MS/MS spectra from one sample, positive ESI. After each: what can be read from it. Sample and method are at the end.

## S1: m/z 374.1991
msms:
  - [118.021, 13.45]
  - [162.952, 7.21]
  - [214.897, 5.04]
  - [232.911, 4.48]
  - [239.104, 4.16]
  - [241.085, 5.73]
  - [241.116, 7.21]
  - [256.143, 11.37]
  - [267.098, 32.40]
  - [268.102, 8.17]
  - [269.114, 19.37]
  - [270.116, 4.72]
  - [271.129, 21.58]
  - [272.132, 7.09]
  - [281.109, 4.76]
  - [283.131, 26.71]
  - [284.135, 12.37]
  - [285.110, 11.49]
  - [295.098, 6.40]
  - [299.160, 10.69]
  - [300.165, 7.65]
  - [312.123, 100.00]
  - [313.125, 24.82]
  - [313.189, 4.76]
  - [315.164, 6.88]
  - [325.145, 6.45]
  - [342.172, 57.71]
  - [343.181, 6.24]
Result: Likely formula C21H27NO5 ([M+H]+, ion C21H28NO5+). Confidence 0.79. tR 307 s.
Annotated peaks: 239.104 C16H15O2+; 241.085 C15H13O3+; 283.131 C18H19O3+ (C3H9NO2 lost); 285.110 C17H17O4+ (C4H11NO lost); 312.123 C18H18NO4+ (C3H10O lost); 325.145 C20H21O4+ (CH7NO lost); 342.172 C20H24NO4+ (CH4O lost)
Chance of each structure for C21H27NO5 [M+H]+: Tannagine, COC1=C(OC)C2C3Cc4cc(OC)c(OC)cc4C2(CCN3C)CC1=O 23%; other 77%

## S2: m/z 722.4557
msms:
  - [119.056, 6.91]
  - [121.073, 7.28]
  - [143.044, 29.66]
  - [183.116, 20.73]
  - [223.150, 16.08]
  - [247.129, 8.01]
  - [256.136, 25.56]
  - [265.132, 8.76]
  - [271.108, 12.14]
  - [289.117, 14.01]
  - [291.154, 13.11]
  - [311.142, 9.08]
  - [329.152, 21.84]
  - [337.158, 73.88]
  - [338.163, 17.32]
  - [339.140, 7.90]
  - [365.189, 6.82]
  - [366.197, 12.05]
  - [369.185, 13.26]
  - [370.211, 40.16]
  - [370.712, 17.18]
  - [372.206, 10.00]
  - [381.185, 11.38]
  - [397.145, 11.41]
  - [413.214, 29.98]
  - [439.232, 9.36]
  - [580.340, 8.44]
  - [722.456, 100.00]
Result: Not annotated. tR 366 s.

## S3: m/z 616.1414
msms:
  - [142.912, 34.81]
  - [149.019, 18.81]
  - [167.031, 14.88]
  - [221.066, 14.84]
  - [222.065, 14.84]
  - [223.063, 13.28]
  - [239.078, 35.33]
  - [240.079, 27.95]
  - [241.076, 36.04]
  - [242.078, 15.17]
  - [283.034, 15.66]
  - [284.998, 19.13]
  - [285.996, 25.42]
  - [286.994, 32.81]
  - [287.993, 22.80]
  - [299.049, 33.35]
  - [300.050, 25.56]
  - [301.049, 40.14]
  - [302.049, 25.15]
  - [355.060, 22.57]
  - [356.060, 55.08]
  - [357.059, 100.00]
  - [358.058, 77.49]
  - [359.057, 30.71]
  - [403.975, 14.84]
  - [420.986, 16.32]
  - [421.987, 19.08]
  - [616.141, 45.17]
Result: Unknown. tR 600 s.

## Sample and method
Source: Rivulariaceae (cyanobacteria)
Mass spectrometer: maXis
Run details: method: C18 reversed phase LC-MS/MS, maXis Q-TOF, ESI
Study: Cyanobacteria extracts and fractions - LC-MSMS
Tags: Rivulariaceae, Cyanobacteria
MassIVE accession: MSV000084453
